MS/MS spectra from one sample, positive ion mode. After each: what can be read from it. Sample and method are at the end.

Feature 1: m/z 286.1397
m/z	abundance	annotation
70.0658	22	C4H8N+
72.0815	18	C4H10N+
74.0243	29	C2H4NO2+
81.0705	24	C6H9+
85.0402	19	C3H5N2O+
86.0969	15	C5H12N+
93.0704	15	C7H9+
95.0860	28	C7H11+
96.0812	16	C6H10N+
105.0703	13	C8H9+
107.0859	24	C8H11+
109.1015	19	C8H13+
114.0552	13	C5H8NO2+
116.0708	21	C5H10NO2+
119.0857	22	C9H11+
121.0651	18	C8H9O+
121.1014	16	C9H13+
128.1435	70	C8H18N+
133.1012	13	C10H13+
135.1169	15	C10H15+
141.1022	29	C7H13N2O+
142.1059	35
142.1590	46	C9H20N+
161.1324	62
170.1004	23
178.1590	37
187.1230	37
189.1273	19	C11H15N3+•
206.1539	49
211.1078	21	C10H15N2O3+ (loss of C2H5NO2)
212.1110	100
224.1644	93
241.1905	18
242.1748	18
252.1593	49
270.1697	34
-> Tentative composition C12H20N3O5+. The call may need more than this one scan. Eluted at 8.2 min.
Ranked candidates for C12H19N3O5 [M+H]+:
  CC(C)CC(NC(=O)CCC1NC(=O)NC1=O)C(=O)O (0.16)
  not listed (0.84)

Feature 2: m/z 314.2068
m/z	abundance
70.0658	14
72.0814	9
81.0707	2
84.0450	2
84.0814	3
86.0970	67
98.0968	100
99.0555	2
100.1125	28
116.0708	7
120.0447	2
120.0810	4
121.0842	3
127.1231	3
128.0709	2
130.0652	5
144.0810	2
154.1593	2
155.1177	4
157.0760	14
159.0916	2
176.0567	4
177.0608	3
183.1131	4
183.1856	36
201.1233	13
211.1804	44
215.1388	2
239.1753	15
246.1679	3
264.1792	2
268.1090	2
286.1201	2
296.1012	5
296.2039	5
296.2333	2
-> Precursor loses C2H5NO2 to 239.1753. By mass alone: 116.0708 C5H10NO2+, 100.1125 C6H14N+, 98.0968 C6H12N+, 86.0970 C5H12N+. Candidate ion formulas, none certain: C15H28N3O4+ (score 0.11, explains 80%). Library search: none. Eluted at 8.2 min.

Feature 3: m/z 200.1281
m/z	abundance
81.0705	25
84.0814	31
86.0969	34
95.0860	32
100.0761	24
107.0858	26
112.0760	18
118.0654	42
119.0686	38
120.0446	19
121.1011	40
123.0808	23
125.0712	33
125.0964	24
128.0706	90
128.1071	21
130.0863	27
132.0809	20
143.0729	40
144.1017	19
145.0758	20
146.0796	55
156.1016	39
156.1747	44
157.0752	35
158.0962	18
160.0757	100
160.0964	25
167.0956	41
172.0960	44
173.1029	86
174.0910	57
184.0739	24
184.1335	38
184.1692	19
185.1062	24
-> Likely formula C10H17NO3 ([M+H]+, ion C10H18NO3+). Eluted at 8.3 min.

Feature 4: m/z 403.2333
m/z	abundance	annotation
70.0658	11	C4H8N+
72.0814	35	C4H10N+
82.0656	5	C5H8N+
84.0814	10	C5H10N+
86.0970	14	C5H12N+
91.0546	5	C7H7+
105.0702	5	C8H9+
116.0709	4	C5H10NO2+
127.0867	9	C6H11N2O+
130.0652	40	C9H8N+
130.0977	4	C5H12N3O+
132.0808	26	C9H10N+
144.0808	19	C10H10N+
145.0758	8	C9H9N2+
159.0917	87	C10H11N2+
170.0600	42	C11H8NO+
171.1494	6	C9H19N2O+
184.1115	5	C13H14N+
185.0981	8
186.1274	35	C13H16N+
187.0867	22	C11H11N2O+
188.0706	6	C11H10NO2+
195.1501	4	C11H19N2O+
196.1119	13	C14H14N+
198.1281	4	C14H16N+
199.1230	4
213.1387	22	C14H17N2+
241.1335	52	C15H17N2O+
242.1323	5
244.1194	6
251.1393	4	C13H19N2O3+
258.1600	100	C15H20N3O+
269.1288	11	C16H17N2O2+
286.1549	34	C16H20N3O2+
385.1937	6
386.2068	8
-> [M+H]+ of C21H30N4O4; probably CC(C)C(NC(=O)C(NC(=O)C(N)Cc1c[nH]c2ccccc12)C(C)C)C(=O)O or a near isomer. Eluted at 8.3 min.
Ranked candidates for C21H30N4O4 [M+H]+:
  CC(C)C(NC(=O)C(NC(=O)C(N)Cc1c[nH]c2ccccc12)C(C)C)C(=O)O (0.70)
  not listed (0.30)

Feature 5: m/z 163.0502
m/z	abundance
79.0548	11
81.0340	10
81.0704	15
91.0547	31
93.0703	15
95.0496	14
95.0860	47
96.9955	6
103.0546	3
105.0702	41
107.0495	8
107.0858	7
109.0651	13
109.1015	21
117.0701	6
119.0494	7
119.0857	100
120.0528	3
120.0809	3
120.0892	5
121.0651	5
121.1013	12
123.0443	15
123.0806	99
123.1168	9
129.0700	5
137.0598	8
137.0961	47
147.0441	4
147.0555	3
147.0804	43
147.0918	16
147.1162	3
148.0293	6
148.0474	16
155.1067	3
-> By mass alone: 107.0495 C7H7O+, 95.0496 C6H7O+, 91.0547 C7H7+, 81.0340 C5H5O+, 79.0548 C6H7+. No formula scored well. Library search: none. Eluted at 8.3 min.

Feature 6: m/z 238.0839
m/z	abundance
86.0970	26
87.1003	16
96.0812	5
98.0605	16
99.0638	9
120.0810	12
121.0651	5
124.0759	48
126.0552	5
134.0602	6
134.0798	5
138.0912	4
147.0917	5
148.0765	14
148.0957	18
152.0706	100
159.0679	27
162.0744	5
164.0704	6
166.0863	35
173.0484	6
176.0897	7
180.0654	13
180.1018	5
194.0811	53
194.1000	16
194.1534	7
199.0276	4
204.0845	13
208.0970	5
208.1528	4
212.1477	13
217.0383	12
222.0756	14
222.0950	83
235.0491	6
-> Tentative composition C10H17KNO3+. This ion alone may not settle the call. Eluted at 8.3 min.

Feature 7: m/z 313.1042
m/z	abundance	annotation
70.0658	23	C4H8N+
72.0814	7
81.0704	8	C6H9+
82.0657	8	C5H8N+
84.0814	23
86.0606	52	C4H8NO+
86.0970	17
91.0548	6	C7H7+
99.0684	8
105.0703	10	C8H9+
109.0653	6	C7H9O+
116.0710	6
120.0812	37	C8H10N+
123.1170	6
126.0550	13	C6H8NO2+
128.0820	13
128.1436	7
146.0601	17	C9H8NO+
154.1229	13
155.0816	7
176.0569	11	C7H6N5O+
188.0708	18	C11H10NO2+
198.1606	6
229.0497	14
235.1441	6
237.1491	6
240.0436	13
240.1023	6
241.0466	33
263.1415	6
267.1083	7
268.1657	7
271.0608	10
295.1501	12
295.1991	9
313.1054	100	C14H13N6O3+ precursor
-> Tentative composition C14H13N6O3+. The call may need more than this one scan. Eluted at 8.3 min.
Ranked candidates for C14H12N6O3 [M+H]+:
  Pteroic acid, Nc1nc(O)c2nc(CNc3ccc(C(=O)O)cc3)cnc2n1 (0.49)
  not listed (0.51)

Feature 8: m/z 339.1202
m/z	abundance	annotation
70.0658	4	C4H8N+
72.0815	2
79.0551	1
81.0342	2
81.0704	2
84.0812	3
86.0970	4	C5H12N+
91.0548	7	C7H7+
95.0498	2
95.0862	2
98.0604	2
101.0237	9	C4H5O3+
105.0704	1
107.0495	2
109.0651	1
119.0494	8	C8H7O+
121.0649	2
125.0712	4	C6H9N2O+
126.0674	1
126.0733	2
136.0758	100	C8H10NO+
146.0707	1
163.0873	1
174.0663	24
175.0868	4
177.0545	1
194.1295	1
200.0698	2
207.1069	1
218.0812	9	C12H12NO3+
236.0916	37	C12H14NO4+
247.1555	8
264.0861	3
289.1656	4
321.1277	2
321.1914	2
-> Tentative composition C15H19N2O7+. Eluted at 8.4 min.

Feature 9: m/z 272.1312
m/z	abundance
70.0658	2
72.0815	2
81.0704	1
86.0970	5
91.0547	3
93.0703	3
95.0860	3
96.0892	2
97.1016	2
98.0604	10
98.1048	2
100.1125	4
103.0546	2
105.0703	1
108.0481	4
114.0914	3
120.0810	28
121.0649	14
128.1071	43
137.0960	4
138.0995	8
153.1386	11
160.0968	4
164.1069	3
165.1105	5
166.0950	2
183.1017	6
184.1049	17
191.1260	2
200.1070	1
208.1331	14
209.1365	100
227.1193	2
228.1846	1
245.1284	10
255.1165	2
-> Candidate ion formulas, none certain: C13H22NO3S+ (score 0.66, explains 76%). The first would be C13H21NO3S as [M+H]+. If C13H22NO3S+: peaks explained: 208.1331 C12H18NO2+, 183.1017 C10H15O3+, 160.0968 C7H14NO3+, 137.0960 C9H13O+, 128.1071 C7H14NO+, 121.0649 C8H9O+, 120.0810 C8H10N+, 108.0481 C3H10NOS+, 100.1125 C6H14N+, 98.0604 C5H8NO+, 86.0970 C5H12N+. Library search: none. Eluted at 8.4 min.

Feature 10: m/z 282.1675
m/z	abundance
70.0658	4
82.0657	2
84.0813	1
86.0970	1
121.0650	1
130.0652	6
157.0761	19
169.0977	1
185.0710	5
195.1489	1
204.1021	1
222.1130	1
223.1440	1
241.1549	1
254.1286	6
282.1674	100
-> By mass alone: 157.0761 C10H9N2+, 82.0657 C5H8N+. No formula scored well. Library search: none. Eluted at 8.4 min.

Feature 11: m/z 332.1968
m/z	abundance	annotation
74.0065	8
81.0705	7	C6H9+
86.0970	51	C5H12N+
87.1002	17
88.0398	7	C3H6NO2+
93.0703	16	C7H9+
95.0860	11	C7H11+
107.0858	33	C8H11+
109.1015	12	C8H13+
112.0759	16	C6H10NO+
119.0856	6	C9H11+
120.0115	10
121.0650	6	C8H9O+
121.1013	46	C9H13+
123.1169	14	C9H15+
132.0809	6	C9H10N+
133.0843	6
149.1325	66	C11H17+
151.1481	15	C11H19+
159.1166	5	C12H15+
160.0757	39	C10H10NO+
161.0791	46
177.1273	17	C12H17O+
181.1044	5
183.1201	14
194.1539	25	C12H20NO+
196.1695	12	C12H22NO+
202.0862	58	C12H12NO2+
203.0896	100
219.1127	31	C12H15N2O2+
220.1161	58
252.1414	26
270.1520	23
298.1468	25
315.1734	22
316.1574	8
-> Likely formula C18H25N3O3 ([M+H]+, ion C18H26N3O3+). Class: Carboxylic acids and derivatives. Eluted at 8.4 min.
Ranked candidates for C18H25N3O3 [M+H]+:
  COC(=O)C(Cc1c[nH]c2ccccc12)NC(=O)C(N)CC(C)C (0.38)
  not listed (0.62)

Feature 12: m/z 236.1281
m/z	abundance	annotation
72.0814	3
93.0704	3
95.0132	7	C5H3O2+
95.0497	2
95.0860	2
105.0702	3
120.0812	3
121.0287	4
121.0650	16	C8H9O+
121.1013	4
122.0603	5	C7H8NO+
125.0713	2
143.0856	2
146.0601	34	C9H8NO+ (loss of C4H10O2)
147.0635	17
148.0663	20
149.1075	2
150.0908	3
158.0961	3
159.0679	9
160.0757	6	C10H10NO+ (loss of C3H8O2)
160.1111	7
161.0960	3
171.0803	4	C12H11O+ (loss of CH7NO2)
173.0835	7
178.0861	3
188.1071	100	C12H14NO+ (loss of CH4O2)
192.1005	3
192.1746	12
197.1287	3
206.1181	3
220.0616	5
220.0975	9	C12H14NO3+ (loss of CH4)
220.1328	19
220.1776	3
221.1292	5
-> Tentative composition C13H18NO3+. Eluted at 8.5 min.

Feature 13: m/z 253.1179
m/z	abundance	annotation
81.0704	4
86.0970	79	C5H12N+
93.0704	4	C7H9+
95.0860	4	C7H11+
105.0702	4
107.0858	3
112.0508	5
113.0348	22	C4H5N2O2+
121.0649	5	C8H9O+
134.0600	4
135.0804	4
141.0658	51	C6H9N2O2+
141.1021	10	C7H13N2O+
142.1060	9
146.0601	18	C9H8NO+
148.0757	5	C9H10NO+
150.0551	5	C8H8NO2+
151.0628	5
152.0819	4
162.1113	5
165.0787	5
166.0861	6	C9H12NO2+ (loss of C3H5NO2)
176.0706	3
177.1274	3
190.0863	8	C11H12NO2+ (loss of CH5NO2)
193.0734	6
194.0812	8	C10H12NO3+ (loss of C2H5NO)
208.0965	4	C11H14NO3+ (loss of CH3NO)
208.1143	14
208.1445	100
218.0811	7	C12H12NO3+ (loss of H2O + NH3)
236.0913	48	C12H14NO4+ (loss of NH3)
236.1112	21
236.1300	7
236.2370	10
237.1255	4
-> Tentative composition C12H17N2O4+. This ion alone may not settle the call. Eluted at 8.5 min.

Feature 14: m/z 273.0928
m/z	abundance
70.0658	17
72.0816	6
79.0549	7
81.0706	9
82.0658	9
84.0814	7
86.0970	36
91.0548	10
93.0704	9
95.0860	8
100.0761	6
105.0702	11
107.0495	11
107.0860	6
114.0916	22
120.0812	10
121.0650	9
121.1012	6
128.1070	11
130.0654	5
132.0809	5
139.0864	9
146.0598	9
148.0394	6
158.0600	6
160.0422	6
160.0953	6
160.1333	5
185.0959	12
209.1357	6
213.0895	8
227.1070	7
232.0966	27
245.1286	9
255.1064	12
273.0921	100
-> By mass alone: 121.1012 C9H13+, 121.0650 C8H9O+, 107.0860 C8H11+, 107.0495 C7H7O+, 105.0702 C8H9+, 95.0860 C7H11+, 93.0704 C7H9+, 91.0548 C7H7+, 86.0970 C5H12N+. No formula scored well. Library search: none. Eluted at 8.5 min.

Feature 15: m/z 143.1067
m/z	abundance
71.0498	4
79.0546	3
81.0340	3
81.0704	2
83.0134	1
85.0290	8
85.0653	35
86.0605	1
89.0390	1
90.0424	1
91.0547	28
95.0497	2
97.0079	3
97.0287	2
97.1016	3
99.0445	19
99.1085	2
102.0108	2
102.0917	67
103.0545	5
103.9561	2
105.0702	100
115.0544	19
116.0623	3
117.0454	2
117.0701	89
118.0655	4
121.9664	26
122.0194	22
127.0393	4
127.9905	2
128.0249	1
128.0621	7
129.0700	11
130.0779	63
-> The ion is C8H15O2+. Much of the strong signal is not assigned to this ion. Eluted at 8.6 min.

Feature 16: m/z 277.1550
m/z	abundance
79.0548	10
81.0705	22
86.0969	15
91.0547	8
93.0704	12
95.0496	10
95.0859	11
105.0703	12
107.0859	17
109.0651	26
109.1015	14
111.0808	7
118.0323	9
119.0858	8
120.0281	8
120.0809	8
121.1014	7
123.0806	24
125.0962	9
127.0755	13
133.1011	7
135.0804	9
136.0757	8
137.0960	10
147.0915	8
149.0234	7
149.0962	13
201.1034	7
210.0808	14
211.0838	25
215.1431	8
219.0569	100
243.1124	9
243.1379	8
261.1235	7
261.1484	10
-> By mass alone: 149.0962 C10H13O+, 147.0915 C9H11N2+, 137.0960 C9H13O+, 136.0757 C8H10NO+, 135.0804 C9H11O+, 133.1011 C10H13+, 127.0755 C7H11O2+, 125.0962 C8H13O+, 123.0806 C8H11O+, 121.1014 C9H13+, 120.0809 C8H10N+, 119.0858 C9H11+, 111.0808 C7H11O+, 109.1015 C8H13+, 109.0651 C7H9O+, 107.0859 C8H11+, 105.0703 C8H9+, 95.0859 C7H11+, 95.0496 C6H7O+, 93.0704 C7H9+, 91.0547 C7H7+, 86.0969 C5H12N+, 81.0705 C6H9+, 79.0548 C6H7+. No formula scored well. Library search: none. Eluted at 8.6 min.

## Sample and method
Sample origin: Streptomyces sp. 11-1-2
Acquired on: Q Exactive
Sample metadata: strain: 11-1-2; time: 14 days; material: agar culture ethyl acetate extract; genotype: wild type; medium: yeast extract-malt extract-starch agar
Study: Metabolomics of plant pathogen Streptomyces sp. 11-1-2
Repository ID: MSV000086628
